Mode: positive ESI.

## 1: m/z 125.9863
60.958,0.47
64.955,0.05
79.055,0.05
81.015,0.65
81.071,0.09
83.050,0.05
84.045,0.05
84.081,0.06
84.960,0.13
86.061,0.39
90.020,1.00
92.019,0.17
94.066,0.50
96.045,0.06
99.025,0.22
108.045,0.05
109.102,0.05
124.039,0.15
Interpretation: No formula scored well. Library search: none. RT = 14.0 min

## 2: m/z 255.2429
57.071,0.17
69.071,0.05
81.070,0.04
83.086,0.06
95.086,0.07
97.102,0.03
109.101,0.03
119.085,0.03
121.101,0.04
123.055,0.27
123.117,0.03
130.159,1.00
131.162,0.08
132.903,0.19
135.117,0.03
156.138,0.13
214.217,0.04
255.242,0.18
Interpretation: Small ions: 130.159 C8H20N+, 95.086 C7H11+, 83.086 C6H11+. Ranked ion formulas (unconfirmed): C15H31N2O+ 0.29. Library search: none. RT = 14.0 min

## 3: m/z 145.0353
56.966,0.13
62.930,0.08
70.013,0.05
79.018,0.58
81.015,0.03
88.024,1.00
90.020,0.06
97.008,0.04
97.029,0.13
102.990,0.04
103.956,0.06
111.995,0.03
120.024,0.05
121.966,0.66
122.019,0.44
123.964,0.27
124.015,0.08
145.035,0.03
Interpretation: No formula scored well. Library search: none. RT = 14.0 min

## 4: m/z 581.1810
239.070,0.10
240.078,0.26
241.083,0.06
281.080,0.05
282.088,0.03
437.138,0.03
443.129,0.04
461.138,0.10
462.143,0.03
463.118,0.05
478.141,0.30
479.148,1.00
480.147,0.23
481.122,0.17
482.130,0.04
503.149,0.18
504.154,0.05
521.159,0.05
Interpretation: Ion C34H29O9+, likely [M+H]+ of C34H28O9; structure open. RT = 14.0 min

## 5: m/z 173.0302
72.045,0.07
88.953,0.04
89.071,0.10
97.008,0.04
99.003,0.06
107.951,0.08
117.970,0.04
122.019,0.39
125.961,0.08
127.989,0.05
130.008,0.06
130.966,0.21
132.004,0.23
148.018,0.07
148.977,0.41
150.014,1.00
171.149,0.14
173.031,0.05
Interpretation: No formula scored well. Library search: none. RT = 14.0 min

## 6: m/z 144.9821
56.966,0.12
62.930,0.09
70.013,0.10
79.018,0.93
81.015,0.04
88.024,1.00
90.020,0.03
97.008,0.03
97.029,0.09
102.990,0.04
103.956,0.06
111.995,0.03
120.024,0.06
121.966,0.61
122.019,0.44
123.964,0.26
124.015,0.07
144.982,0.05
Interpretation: No formula scored well. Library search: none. RT = 14.0 min

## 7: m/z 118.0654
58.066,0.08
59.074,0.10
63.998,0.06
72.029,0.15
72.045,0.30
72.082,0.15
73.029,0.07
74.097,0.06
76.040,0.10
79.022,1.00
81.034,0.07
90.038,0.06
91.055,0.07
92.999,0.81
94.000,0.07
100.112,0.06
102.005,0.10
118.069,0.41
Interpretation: Best ion formula, uncertain: C8H8N+. This spectrum alone may not be enough to confirm it. Much of the strong signal is not assigned to this ion. RT = 14.0 min

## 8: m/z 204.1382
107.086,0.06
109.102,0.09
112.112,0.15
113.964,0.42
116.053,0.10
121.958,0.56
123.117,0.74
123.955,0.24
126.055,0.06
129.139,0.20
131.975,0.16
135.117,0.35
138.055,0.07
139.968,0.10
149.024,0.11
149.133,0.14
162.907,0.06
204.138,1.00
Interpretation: Small ions: 149.133 C11H17+, 135.117 C10H15+, 129.139 C7H17N2+, 123.117 C9H15+, 112.112 C7H14N+, 109.102 C8H13+, 107.086 C8H11+. No formula scored well. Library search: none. RT = 14.0 min

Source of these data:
Source: Streptomyces nojiriensis
Acquired on: Q Exactive HF
Study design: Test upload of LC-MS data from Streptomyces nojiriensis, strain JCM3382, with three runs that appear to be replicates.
Strain: JCM3382
Study: Test upload 20210730 test Data set
